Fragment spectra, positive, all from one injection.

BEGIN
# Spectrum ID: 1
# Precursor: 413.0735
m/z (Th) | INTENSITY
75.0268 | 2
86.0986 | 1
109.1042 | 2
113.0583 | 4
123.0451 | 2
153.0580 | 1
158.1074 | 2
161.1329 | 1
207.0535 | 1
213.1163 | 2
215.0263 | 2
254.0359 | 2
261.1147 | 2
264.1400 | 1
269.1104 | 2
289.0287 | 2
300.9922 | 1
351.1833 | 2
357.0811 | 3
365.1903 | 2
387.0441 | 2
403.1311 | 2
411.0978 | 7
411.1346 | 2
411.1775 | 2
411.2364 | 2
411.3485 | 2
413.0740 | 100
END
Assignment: By mass alone: 161.1329 C12H17+, 123.0451 C7H7O2+. Formula: undetermined. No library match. Retention time: 4.3 min.

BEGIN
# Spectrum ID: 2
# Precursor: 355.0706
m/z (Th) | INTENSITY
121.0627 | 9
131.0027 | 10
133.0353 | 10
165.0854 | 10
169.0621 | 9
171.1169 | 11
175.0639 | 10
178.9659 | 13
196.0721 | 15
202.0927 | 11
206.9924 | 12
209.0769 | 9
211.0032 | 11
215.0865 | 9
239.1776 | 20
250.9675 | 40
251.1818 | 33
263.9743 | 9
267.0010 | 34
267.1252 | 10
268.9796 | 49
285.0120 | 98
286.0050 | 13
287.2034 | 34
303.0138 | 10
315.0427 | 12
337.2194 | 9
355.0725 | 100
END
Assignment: Reads as siloxane background ion. A better scan would help confirm this. Retention time: 4.3 min.

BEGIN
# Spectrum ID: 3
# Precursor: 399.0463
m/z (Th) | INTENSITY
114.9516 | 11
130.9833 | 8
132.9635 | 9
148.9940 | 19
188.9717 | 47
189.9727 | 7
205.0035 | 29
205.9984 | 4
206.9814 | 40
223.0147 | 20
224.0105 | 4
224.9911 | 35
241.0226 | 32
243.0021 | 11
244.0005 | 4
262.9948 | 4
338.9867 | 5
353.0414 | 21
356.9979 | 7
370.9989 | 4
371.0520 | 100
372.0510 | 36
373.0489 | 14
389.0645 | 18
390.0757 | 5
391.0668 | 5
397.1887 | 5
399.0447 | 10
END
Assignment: Precursor loses CO to 371.0520, CH2O2 to 353.0414, C6H8O6 to 223.0147. Formula: undetermined. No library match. Retention time: 4.6 min.

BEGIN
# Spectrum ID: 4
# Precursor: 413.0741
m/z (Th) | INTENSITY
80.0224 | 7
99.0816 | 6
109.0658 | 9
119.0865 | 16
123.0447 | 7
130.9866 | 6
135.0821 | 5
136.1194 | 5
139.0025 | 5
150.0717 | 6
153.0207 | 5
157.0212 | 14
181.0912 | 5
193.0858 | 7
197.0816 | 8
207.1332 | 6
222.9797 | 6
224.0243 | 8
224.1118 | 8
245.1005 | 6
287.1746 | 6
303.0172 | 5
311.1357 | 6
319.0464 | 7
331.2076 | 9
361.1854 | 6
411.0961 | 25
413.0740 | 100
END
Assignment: By mass alone: 119.0865 C9H11+, 109.0658 C7H9O+, 99.0816 C6H11O+. Formula: undetermined. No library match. Retention time: 4.4 min.

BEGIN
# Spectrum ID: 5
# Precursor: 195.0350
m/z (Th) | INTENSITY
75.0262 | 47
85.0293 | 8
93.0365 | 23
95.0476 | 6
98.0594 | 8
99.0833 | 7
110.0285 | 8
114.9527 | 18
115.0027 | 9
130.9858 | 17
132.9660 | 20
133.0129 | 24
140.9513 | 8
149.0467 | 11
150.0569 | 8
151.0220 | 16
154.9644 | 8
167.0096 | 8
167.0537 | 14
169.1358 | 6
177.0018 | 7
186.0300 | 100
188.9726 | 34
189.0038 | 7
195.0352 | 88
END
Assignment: By mass alone: 85.0293 C4H5O2+. Formula: undetermined. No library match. Retention time: 4.6 min.

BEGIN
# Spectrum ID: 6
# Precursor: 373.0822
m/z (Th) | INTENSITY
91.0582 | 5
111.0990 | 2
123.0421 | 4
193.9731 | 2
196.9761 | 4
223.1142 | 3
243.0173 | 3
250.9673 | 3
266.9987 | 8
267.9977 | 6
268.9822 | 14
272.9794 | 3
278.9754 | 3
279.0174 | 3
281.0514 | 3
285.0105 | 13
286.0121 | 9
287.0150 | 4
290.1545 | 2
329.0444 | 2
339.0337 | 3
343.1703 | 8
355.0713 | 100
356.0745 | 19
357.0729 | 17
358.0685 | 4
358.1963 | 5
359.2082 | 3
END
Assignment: Reads as siloxane background ion. Retention time: 4.3 min.

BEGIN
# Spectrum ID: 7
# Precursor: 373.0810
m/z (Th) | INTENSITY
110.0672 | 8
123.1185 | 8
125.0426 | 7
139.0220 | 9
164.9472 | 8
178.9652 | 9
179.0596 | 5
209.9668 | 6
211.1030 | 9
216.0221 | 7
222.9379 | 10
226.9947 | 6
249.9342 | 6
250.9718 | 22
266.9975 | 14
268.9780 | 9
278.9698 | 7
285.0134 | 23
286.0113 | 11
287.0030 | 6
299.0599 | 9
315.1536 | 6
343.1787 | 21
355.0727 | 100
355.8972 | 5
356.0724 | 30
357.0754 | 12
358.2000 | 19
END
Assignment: Reads as siloxane background ion. A better scan would help confirm this. Retention time: 4.3 min.

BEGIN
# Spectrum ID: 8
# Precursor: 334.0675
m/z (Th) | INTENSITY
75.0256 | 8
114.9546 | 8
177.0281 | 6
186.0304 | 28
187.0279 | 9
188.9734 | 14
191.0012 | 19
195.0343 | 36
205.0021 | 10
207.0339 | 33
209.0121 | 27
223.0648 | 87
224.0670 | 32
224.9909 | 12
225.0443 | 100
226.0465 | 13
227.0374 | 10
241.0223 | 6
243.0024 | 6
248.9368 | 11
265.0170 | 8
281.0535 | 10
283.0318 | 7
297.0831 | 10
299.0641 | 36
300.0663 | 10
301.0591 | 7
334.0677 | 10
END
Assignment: Reads as siloxane background ion. Retention time: 4.6 min.

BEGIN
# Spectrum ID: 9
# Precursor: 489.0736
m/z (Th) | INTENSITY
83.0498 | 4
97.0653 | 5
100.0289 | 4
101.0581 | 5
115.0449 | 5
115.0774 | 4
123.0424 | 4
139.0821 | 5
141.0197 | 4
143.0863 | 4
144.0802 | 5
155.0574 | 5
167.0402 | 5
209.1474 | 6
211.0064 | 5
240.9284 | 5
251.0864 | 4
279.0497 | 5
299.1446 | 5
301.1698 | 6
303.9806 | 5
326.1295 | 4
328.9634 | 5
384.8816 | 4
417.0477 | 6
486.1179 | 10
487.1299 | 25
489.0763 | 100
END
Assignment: By mass alone: 143.0863 C11H11+, 141.0197 C6H5O4+, 83.0498 C5H7O+. Formula: undetermined. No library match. Retention time: 4.4 min.

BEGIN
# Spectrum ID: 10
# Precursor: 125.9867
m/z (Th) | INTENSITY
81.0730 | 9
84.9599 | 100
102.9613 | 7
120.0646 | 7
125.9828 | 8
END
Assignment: Reads as inorganic or metal-containing ion. Retention time: 4.3 min.

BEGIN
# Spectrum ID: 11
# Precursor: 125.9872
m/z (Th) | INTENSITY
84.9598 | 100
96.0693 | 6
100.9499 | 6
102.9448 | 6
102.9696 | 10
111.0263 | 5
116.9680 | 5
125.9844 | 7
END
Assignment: Reads as inorganic or metal-containing ion. Retention time: 4.4 min.

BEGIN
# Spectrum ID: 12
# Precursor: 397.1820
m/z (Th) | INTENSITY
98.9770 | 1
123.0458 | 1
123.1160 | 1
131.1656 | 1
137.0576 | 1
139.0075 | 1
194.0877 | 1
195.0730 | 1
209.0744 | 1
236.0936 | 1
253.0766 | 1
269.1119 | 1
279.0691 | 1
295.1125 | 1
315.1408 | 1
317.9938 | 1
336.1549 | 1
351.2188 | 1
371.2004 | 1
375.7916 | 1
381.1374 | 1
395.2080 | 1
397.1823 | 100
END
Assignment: Tentative composition C22H30NaO3S+. Another ion of the same compound would help confirm this. Retention time: 4.3 min.

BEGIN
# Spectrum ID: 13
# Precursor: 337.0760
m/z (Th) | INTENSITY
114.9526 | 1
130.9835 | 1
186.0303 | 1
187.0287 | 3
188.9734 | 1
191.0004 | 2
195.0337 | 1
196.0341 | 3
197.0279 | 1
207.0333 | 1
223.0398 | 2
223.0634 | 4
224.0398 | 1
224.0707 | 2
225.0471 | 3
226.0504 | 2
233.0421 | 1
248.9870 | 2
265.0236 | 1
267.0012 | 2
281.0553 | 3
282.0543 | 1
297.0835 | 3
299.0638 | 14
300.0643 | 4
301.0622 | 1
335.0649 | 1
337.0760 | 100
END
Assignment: Reads as siloxane background ion. Retention time: 4.5 min.

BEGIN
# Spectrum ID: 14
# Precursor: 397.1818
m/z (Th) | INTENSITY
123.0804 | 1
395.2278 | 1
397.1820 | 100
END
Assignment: Tentative composition C22H30NaO3S+. Another ion of the same compound would help confirm this. Retention time: 4.3 min.

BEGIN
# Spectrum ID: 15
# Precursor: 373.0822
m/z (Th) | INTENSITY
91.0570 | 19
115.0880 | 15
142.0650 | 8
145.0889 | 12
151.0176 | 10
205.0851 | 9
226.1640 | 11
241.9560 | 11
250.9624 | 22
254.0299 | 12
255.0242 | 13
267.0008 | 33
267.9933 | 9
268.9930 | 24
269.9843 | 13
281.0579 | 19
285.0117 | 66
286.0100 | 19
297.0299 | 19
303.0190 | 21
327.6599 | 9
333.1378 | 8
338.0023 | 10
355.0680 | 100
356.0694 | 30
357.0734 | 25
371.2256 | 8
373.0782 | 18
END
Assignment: Reads as siloxane background ion. A better scan would help confirm this. Retention time: 4.4 min.

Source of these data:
Source: Eggerthella lenta
Instrument: maXis
Preparation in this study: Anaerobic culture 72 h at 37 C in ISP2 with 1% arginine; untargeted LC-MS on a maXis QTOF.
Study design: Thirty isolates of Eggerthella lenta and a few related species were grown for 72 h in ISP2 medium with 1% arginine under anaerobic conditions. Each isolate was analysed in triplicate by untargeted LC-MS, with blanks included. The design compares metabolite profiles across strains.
Medium: ISP2 with 1% arginine
Time: 72 h
Method: maXis
Strain: CC82BHI2
Setting: anaerobic, 37 C
Study: UCSF E lenta cultures of 30 isolates
Accession: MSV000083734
